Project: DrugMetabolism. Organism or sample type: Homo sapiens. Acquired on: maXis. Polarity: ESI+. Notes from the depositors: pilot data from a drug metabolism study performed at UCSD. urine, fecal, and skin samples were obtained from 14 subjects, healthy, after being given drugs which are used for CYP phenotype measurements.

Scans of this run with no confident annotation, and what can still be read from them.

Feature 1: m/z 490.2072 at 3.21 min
84.0784,0.034
112.0751,0.092 (C6H10NO+)
159.1181,0.020
163.0760,0.025
169.0681,0.038
197.0626,0.084
201.0901,0.079 (C13H13O2+)
202.0966,0.039
229.0883,0.488
230.0893,0.042
314.1769,1.000 (C19H24NO3+ (C6H8O6 lost))
315.1795,0.328
316.1786,0.044
405.1151,0.026
406.1234,0.039
490.2083,0.275 (precursor)
-> C25H32NO9+; most likely C25H31NO9 as [M+H]+. No structure assigned. Likely class: Organooxygen compounds. Estimated probability 0.85.
Possible structures for C25H31NO9 [M+H]+ (probability): COc1cc(C=CC=CC=CC(=O)N2CCCCC2)ccc1OC1OC(C(=O)O)C(O)C(O)C1O (in silico) (0.12); none of these (0.88)

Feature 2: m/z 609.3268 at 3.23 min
138.0288,0.046 (C5H4N3O2+)
180.1027,0.513 (C10H14NO2+)
181.0989,0.076
222.0112,0.051
299.1431,0.051 (C22H19O+)
301.1582,0.125 (C22H21O+)
303.1705,1.000 (C17H23N2O3+)
304.1719,0.101
323.0779,0.050
357.1854,0.049 (C25H25O2+)
359.1496,0.047
462.8695,0.050
484.2456,0.167
488.2401,0.046
558.9676,0.050
606.3425,0.087
607.3217,0.154
609.3338,0.174 (precursor)
-> C33H45N4O7+; most likely C33H44N4O7 as [M+H]+. No structure assigned. This scan alone may not settle the call. Estimated probability 0.80.
Possible structures for C33H44N4O7 [M+H]+ (probability): CCC1=C(C)C(Cc2[nH]c(Cc3[nH]c(CC4NC(=O)C(C)=C4CCO)c(C)c3CCC(=O)O)c(CCC(=O)O)c2C)NC1=O (0.22); CC=C1C(=O)NC(Cc2[nH]c(Cc3[nH]c(=CC4NC(=O)C(C)C4CC)c(=CO)c3CCC(=O)O)c(CCC(=O)O)c2C)C1C (0.03); CCC1C(=O)NC(Cc2[nH]c(Cc3[nH]c(C=C4NC(=O)C(C)C4CC)c(C)c3CCC(=O)O)c(CCC(=O)O)c2C)C1=CO (0.03); none of these (0.72)

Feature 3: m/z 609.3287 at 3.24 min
124.0779,0.025
180.1022,0.354 (C10H14NO2+)
181.1089,0.025
211.9330,0.029
287.1347,0.036
301.1555,0.064
303.1710,1.000
304.1747,0.132
430.2692,0.032
431.2513,0.028
434.9885,0.024
436.7634,0.023
484.2444,0.165
485.2488,0.038
486.2509,0.025
551.2176,0.028
607.3121,0.043
609.3273,0.191 (precursor)
-> C33H45N4O7+; most likely C33H44N4O7 as [M+H]+. No structure assigned. Likely class: Tetrapyrroles and derivatives. This scan alone may not settle the call. Estimated probability 0.78.
Possible structures for C33H44N4O7 [M+H]+ (probability): CCC1=C(C)C(Cc2[nH]c(Cc3[nH]c(CC4NC(=O)C(C)=C4CCO)c(C)c3CCC(=O)O)c(CCC(=O)O)c2C)NC1=O (0.22); CC=C1C(=O)NC(Cc2[nH]c(Cc3[nH]c(=CC4NC(=O)C(C)C4CC)c(=CO)c3CCC(=O)O)c(CCC(=O)O)c2C)C1C (0.03); CCC1C(=O)NC(Cc2[nH]c(Cc3[nH]c(C=C4NC(=O)C(C)C4CC)c(C)c3CCC(=O)O)c(CCC(=O)O)c2C)C1=CO (0.03); none of these (0.72)

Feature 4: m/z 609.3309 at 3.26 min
180.1022,0.740 (C10H14NO2+)
181.1029,0.075
240.0737,0.047
301.1539,0.065 (C17H21N2O3+)
303.1121,0.037
303.1715,1.000
304.1723,0.317
305.1738,0.066
317.1516,0.080
399.0800,0.038
430.2740,0.069
444.8507,0.047
482.2664,0.043
484.2435,0.180
485.2628,0.064 (C27H37N2O6+ (C6H8N2O lost))
606.2985,0.059
607.3185,0.116
609.3243,0.219
-> C33H45N4O7+; most likely C33H44N4O7 as [M+H]+. No structure assigned. Likely class: Tetrapyrroles and derivatives. This scan alone may not settle the call. Estimated probability 0.77.
Possible structures for C33H44N4O7 [M+H]+ (probability): CCC1=C(C)C(Cc2[nH]c(Cc3[nH]c(CC4NC(=O)C(C)=C4CCO)c(C)c3CCC(=O)O)c(CCC(=O)O)c2C)NC1=O (0.22); CC=C1C(=O)NC(Cc2[nH]c(Cc3[nH]c(=CC4NC(=O)C(C)C4CC)c(=CO)c3CCC(=O)O)c(CCC(=O)O)c2C)C1C (0.03); CCC1C(=O)NC(Cc2[nH]c(Cc3[nH]c(C=C4NC(=O)C(C)C4CC)c(C)c3CCC(=O)O)c(CCC(=O)O)c2C)C1=CO (0.03); none of these (0.72)

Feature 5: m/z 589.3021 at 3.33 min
141.0206,0.032
281.1291,0.030 (C17H17N2O2+)
299.1372,0.061
333.1837,0.044
346.1923,0.083 (C22H24N3O+)
348.2117,0.043 (C15H30N3O6+)
349.2090,0.062
404.1994,0.047 (C24H26N3O3+ (C9H15NO3 lost))
406.2080,0.030
407.2157,0.030
421.2372,0.076
447.2197,0.061
464.2186,0.360
465.2243,0.369 (C28H33O6+ (C5H8N4 lost))
466.2345,0.122
467.2320,0.036
587.2952,0.086
589.3035,1.000 (precursor)
-> Best ion formula, uncertain: C33H41N4O6+. This scan alone may not settle the call. Estimated probability 0.73.
Possible structures for C33H40N4O6 [M+H]+ (probability): C=CC1=C(C)C(CC2=NC(=Cc3[nH]c(CC4NC(=O)C(C)=C4CC)c(C)c3CCC(=O)O)C(CCC(=O)O)=C2C)NC1=O (0.25); CCC1=C(C)C(C=c2[nH]c(=Cc3[nH]c(CC4NC(=O)C(C)=C4CC)c(C)c3CCC(=O)O)c(CCC(=O)O)c2C)=NC1=O (0.03); none of these (0.72)

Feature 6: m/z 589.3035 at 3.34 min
271.2003,0.112 (C14H27N2O3+)
299.1403,0.107
325.1636,0.100
329.1619,0.098
343.1709,0.123 (C24H23O2+)
346.1905,0.226 (C22H24N3O+)
348.2027,0.139
373.9612,0.114
392.1950,0.142 (C23H26N3O3+ (C10H15NO3 lost))
406.2106,0.199 (C24H28N3O3+ (C9H13NO3 lost))
416.3409,0.160
447.2112,0.135
464.2210,0.849
465.2218,0.680 (C28H33O6+ (C5H8N4 lost))
466.2264,0.196
586.0369,0.103
587.2789,0.116
589.3014,1.000 (precursor)
-> Best ion formula, uncertain: C33H41N4O6+. This scan alone may not settle the call. Estimated probability 0.74.
Possible structures for C33H40N4O6 [M+H]+ (probability): C=CC1=C(C)C(CC2=NC(=Cc3[nH]c(CC4NC(=O)C(C)=C4CC)c(C)c3CCC(=O)O)C(CCC(=O)O)=C2C)NC1=O (0.25); CCC1=C(C)C(C=c2[nH]c(=Cc3[nH]c(CC4NC(=O)C(C)=C4CC)c(C)c3CCC(=O)O)c(CCC(=O)O)c2C)=NC1=O (0.03); none of these (0.72)

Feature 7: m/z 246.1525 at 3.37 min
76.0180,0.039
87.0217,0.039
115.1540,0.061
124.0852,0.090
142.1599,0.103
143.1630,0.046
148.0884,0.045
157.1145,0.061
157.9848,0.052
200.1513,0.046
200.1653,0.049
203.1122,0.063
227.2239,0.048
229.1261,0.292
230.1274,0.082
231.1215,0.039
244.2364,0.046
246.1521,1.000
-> The ion is C12H24NO2S+. This scan alone may not settle the call.

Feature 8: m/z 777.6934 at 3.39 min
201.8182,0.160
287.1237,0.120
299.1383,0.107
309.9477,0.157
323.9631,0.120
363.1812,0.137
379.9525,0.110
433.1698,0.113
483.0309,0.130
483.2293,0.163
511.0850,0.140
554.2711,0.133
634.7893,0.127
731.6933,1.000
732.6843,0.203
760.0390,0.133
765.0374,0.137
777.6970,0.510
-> The ion is C47H94NaO6+. This scan alone may not settle the call. Some main peaks are unassigned, so the spectrum may be mixed.

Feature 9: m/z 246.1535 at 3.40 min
81.0682,0.032 (C6H9+ (C6H15NO2S lost))
87.0225,0.052
122.0954,0.030 (C8H12N+ (C4H12O2S lost))
124.0880,0.052
125.1312,0.041 (C9H17+ (C3H7NO2S lost))
129.0716,0.043 (C7H13S+ (C5H11NO2 lost))
142.1588,0.172 (C9H20N+ (C3H4O2S lost))
143.1643,0.022
157.1113,0.046
183.1143,0.036
200.1477,0.100 (C11H22NS+ (CH2O2 lost))
219.0914,0.025
220.9802,0.048
229.1266,0.271 (C12H21O2S+ (NH3 lost))
230.1316,0.051
231.1288,0.029
231.8026,0.027
246.1530,1.000 (precursor)
-> Tentatively 2-octyl-1,3-thiazolidine-4-carboxylic acid, CCCCCCCCC1NC(C(=O)O)CS1 (C12H23NO2S, [M+H]+). Likely class: Carboxylic acids and derivatives. Estimated probability 0.64.
Possible structures for C12H23NO2S [M+H]+ (probability): 2-octyl-1,3-thiazolidine-4-carboxylic acid, CCCCCCCCC1NC(C(=O)O)CS1 (0.64); none of these (0.36)

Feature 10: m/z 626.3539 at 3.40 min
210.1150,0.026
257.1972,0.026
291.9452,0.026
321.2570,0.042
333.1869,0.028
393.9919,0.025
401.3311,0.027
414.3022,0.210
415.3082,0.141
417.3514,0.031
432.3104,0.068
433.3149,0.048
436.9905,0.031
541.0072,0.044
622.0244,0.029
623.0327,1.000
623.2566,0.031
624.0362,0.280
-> The ion is C32H52NO11+. This scan alone may not settle the call. Some main peaks are unassigned, so the spectrum may be mixed.

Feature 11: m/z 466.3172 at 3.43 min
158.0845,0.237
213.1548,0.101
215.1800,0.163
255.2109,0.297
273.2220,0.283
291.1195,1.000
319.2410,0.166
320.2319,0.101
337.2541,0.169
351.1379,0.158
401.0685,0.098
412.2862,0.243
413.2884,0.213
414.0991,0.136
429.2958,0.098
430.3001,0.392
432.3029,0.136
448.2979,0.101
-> Best ion formula, uncertain: C26H44NO6+.

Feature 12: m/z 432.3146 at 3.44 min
76.0367,0.095
84.9605,0.104
121.1029,0.085
159.0288,0.097
161.1312,0.129 (C12H17+)
190.1309,0.080
197.1304,0.080 (C15H17+)
215.1832,0.082
251.0272,0.082
255.2117,0.453 (C19H27+ (C7H15NO4 lost))
315.1551,0.092
321.2536,0.122
339.2740,0.206
413.2961,0.095
414.3025,1.000 (C26H40NO3+ (H2O lost))
415.3000,0.271
430.2759,0.104
432.3160,0.119
-> Best ion formula, uncertain: C26H42NO4+. Estimated probability 0.89.

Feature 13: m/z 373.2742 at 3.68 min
161.1314,0.060 (C12H17+)
187.1496,0.066 (C14H19+ (C10H18O3 lost))
199.1467,0.082 (C15H19+ (C9H18O3 lost))
213.1656,0.139 (C16H21+ (C8H16O3 lost))
229.1617,0.041
241.1847,0.047
245.1540,0.048 (C16H21O2+ (C8H16O lost))
269.1869,0.048 (C19H25O+ (C5H12O2 lost))
282.1984,0.053
287.1987,0.064 (C19H27O2+ (C5H10O lost))
328.2335,0.051
331.0588,0.043
337.2507,0.078 (C24H33O+ (2 H2O lost))
355.2657,1.000 (C24H35O2+ (H2O lost))
356.2654,0.321
357.2774,0.046
371.1876,0.054
373.2793,0.299
-> C24H37O3+; most likely C24H36O3 as [M+H]+. No structure assigned. Estimated probability 0.79.

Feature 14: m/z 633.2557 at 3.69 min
197.1064,0.090 (C13H13N2+)
225.1085,0.049 (C7H17N2O6+)
227.0653,0.044 (C9H11N2O5+)
299.1398,0.457
300.1392,0.096
301.1192,0.098
302.1217,0.069
327.0989,0.084
327.1329,0.070
369.1450,0.045
387.9677,0.044
427.1584,0.053 (C21H23N4O6+)
428.1533,0.088
429.1705,0.128 (C27H25O5+)
430.1669,0.057 (C26H24NO5+)
573.0399,0.059
609.2339,0.041
633.2561,1.000 (precursor)
-> Best ion formula, uncertain: C33H37N4O9+. The call may need more than this one scan. Estimated probability 0.67.

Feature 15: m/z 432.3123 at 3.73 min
112.0707,0.073
149.1330,0.073 (C11H17+)
158.8565,0.080
189.1662,0.091
199.1453,0.073
201.1626,0.151 (C15H21+)
206.9362,0.087
215.1795,0.098 (C16H23+)
220.1762,0.100
239.0611,0.089
252.2110,0.087
270.1968,0.073
291.0252,0.082
321.2494,0.073
322.2589,0.109
339.2627,0.212
414.3033,1.000 (C26H40NO3+ (H2O lost))
415.3009,0.258
-> Best ion formula, uncertain: C26H42NO4+. Estimated probability 0.89.

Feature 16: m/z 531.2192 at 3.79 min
243.1747,0.031 (C17H23O+)
262.9163,0.025
270.0697,0.024
309.1837,0.056
322.2097,0.028
346.8128,0.028
347.2521,0.026
350.9417,0.023
351.2323,0.028
354.1918,0.031
355.1866,0.410 (C20H28NaO4+ (C6H8O6 lost))
356.1864,0.057
431.9737,0.023
433.2552,0.028
485.2167,0.072 (C25H34NaO8+ (CH2O2 lost))
487.9074,0.059
494.2816,0.023
531.2232,1.000 (precursor)
-> Best ion formula, uncertain: C26H36NaO10+. Estimated probability 0.55.

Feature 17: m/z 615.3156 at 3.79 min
135.0031,0.067 (C2H3N2O5+)
145.1024,0.061 (C11H13+)
202.0875,0.233 (C12H12NO2+)
225.9300,0.076
255.2100,0.065
299.1398,0.079
313.1606,0.291
325.1498,0.303
326.1494,0.067
363.9865,0.063
379.2292,0.063
394.2403,0.076
421.2246,0.065
424.3711,0.067
442.3073,0.074
471.2071,0.072
584.2532,0.069
615.3127,1.000 (precursor)
-> Tentatively Urobilinogen, CCC1=C(C)C(Cc2[nH]c(Cc3[nH]c(CC4NC(=O)C(C)=C4CC)c(C)c3CCC(=O)O)c(CCC(=O)O)c2C)NC1=O (C33H44N4O6, [M+Na]+). This scan alone may not settle the call. Estimated probability 0.60.
Possible structures for C33H44N4O6 [M+Na]+ (probability): Urobilinogen, CCC1=C(C)C(Cc2[nH]c(Cc3[nH]c(CC4NC(=O)C(C)=C4CC)c(C)c3CCC(=O)O)c(CCC(=O)O)c2C)NC1=O (0.60); CCC1=C(C)C(Cc2[nH]c(Cc3[nH]c(CC4NC(=O)C(CC)=C4C)c(C)c3CCC(=O)O)c(CCC(=O)O)c2C)NC1=O (0.08); none of these (0.32)

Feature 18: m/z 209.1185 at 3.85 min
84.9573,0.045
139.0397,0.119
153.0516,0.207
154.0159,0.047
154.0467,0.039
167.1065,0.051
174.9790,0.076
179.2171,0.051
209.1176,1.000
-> The ion is C12H17O3+. This scan alone may not settle the call.

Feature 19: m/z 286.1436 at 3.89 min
134.9613,0.053
135.0410,0.125
139.1137,0.067
151.0983,0.131
159.0450,0.053 (C10H7O2+ (C7H13NO lost))
171.0415,0.057
172.0365,0.083
198.9810,0.061
201.0561,1.000 (C12H9O3+ (C5H11N lost))
202.0560,0.069
205.1586,0.067
224.9413,0.051
238.1842,0.061
246.1609,0.046
269.2454,0.057
286.1423,0.994 (precursor)
-> Tentatively Piperine, O=C(C=CC=Cc1ccc2c(c1)OCO2)N1CCCCC1 (C17H19NO3, [M+H]+). This scan alone may not settle the call. Estimated probability 0.54.
Possible structures for C17H19NO3 [M+H]+ (probability): Piperine, O=C(C=CC=Cc1ccc2c(c1)OCO2)N1CCCCC1 (0.54); none of these (0.46)

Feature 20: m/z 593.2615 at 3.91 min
135.1156,0.052
238.9393,0.063
303.1631,0.057
304.1712,0.052
308.1254,1.000
309.1320,0.223
311.2577,0.071
326.1401,0.112 (C19H20NO4+)
396.9833,0.057
436.9213,0.061
445.0648,0.052
463.1211,0.079 (C26H20N2NaO5+ (C8H18O lost))
477.2013,0.058
481.9769,0.052
509.2223,0.057
533.0253,0.052
550.9914,0.065
574.5817,0.063
-> The ion is C34H38N2NaO6+. This scan alone may not settle the call. Estimated probability 0.94.

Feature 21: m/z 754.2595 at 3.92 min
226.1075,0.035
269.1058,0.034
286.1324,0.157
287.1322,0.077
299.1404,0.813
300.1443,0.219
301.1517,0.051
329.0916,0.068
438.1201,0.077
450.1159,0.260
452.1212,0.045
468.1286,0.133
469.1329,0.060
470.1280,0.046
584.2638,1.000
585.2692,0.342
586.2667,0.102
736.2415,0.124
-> Formula candidates: C34H44NO18+ (score 0.09, explains 100%). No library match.

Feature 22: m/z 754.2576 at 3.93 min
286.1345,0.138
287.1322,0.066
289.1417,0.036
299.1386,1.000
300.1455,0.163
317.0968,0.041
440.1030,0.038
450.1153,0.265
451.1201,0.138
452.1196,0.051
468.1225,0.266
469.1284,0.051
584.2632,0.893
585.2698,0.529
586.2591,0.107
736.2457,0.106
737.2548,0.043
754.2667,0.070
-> Precursor loses H2O to 736.2457. Formula candidates: C34H44NO18+ (score 0.36, explains 100%); C40H40N3O12+ (score 0.09, explains 100%). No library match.

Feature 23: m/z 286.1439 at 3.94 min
86.0967,0.059 (C5H12N+ (*N1CCCCC1))
112.0737,0.034
115.0631,0.035
135.0432,0.091 (C8H7O2+ (C9H13NO lost))
138.0934,0.029
143.0485,0.043 (C10H7O+ (C7H13NO2 lost))
145.0659,0.036 (C10H9O+ (C7H11NO2 lost))
150.9938,0.035
172.0503,0.027
173.0618,0.068
182.9635,0.028
201.0548,0.577 (C12H9O3+ (*C(=O)C=CC=Cc1ccc2c(c1)OCO2))
202.0517,0.035 (C11H8NO3+ (C6H12 lost))
203.0760,0.030
227.1378,0.029
234.0893,0.032 (C16H12NO+ (CH8O2 lost))
267.2010,0.039
286.1461,1.000 (precursor)
-> [M+H]+ of C17H19NO3, probably Piperine, O=C(C=CC=Cc1ccc2c(c1)OCO2)N1CCCCC1. Likely class: Benzodioxoles. Estimated probability 0.86.
Possible structures for C17H19NO3 [M+H]+ (probability): Piperine, O=C(C=CC=Cc1ccc2c(c1)OCO2)N1CCCCC1 (0.86); none of these (0.14)

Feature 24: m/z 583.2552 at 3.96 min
212.0949,0.040
239.1213,0.033 (C8H19N2O6+)
253.1374,0.042 (C9H21N2O6+)
285.1239,0.086 (C16H17N2O3+)
287.1366,0.030
297.1230,0.150 (C17H17N2O3+)
298.1266,0.041
311.1383,0.037 (C18H19N2O3+)
345.1372,0.041
466.2324,0.031
494.2042,0.031 (C30H28N3O4+ (C3H7NO2 lost))
506.2218,0.039
510.2138,0.029
511.2529,0.035
548.2098,0.047
566.2268,0.125 (C33H32N3O6+ (NH3 lost))
567.2408,0.056
583.2543,1.000 (precursor)
-> Best ion formula, uncertain: C33H35N4O6+. Estimated probability 0.55.

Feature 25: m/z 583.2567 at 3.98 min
83.0210,0.040
132.9890,0.038 (C2HN2O5+)
253.1354,0.239 (C16H17N2O+)
254.1423,0.042
285.1204,0.070
286.1294,0.057 (C13H20NO6+)
297.1239,0.178
299.1484,0.043
345.1433,0.128 (C18H21N2O5+)
435.1820,0.041
451.2116,0.039
493.1977,0.065
505.2252,0.058 (C31H29N4O3+ (C2H6O3 lost))
510.2365,0.057 (C31H32N3O4+ (C2H3NO2 lost))
566.2257,0.191 (C33H32N3O6+ (NH3 lost))
567.2307,0.117
581.2437,0.088
583.2559,1.000 (precursor)
-> Best ion formula, uncertain: C33H35N4O6+. This scan alone may not settle the call. Estimated probability 0.76.
Possible structures for C33H34N4O6 [M+H]+ (probability): C=Cc1c(C=C2NC(=O)C(CCC(=O)O)=C2C)[nH]c(C=c2[nH]c(=CC3=NC(=O)C(CCC(=O)O)=C3C)c(C)c2C=C)c1C (0.12); C=CC1=C(C)C(=O)NC1=Cc1[nH]c(C=c2[nH]c(=CC3=NC(=O)C(C)=C3C=C)c(C)c2CCC(=O)O)c(CCC(=O)O)c1C (0.05); none of these (0.83)
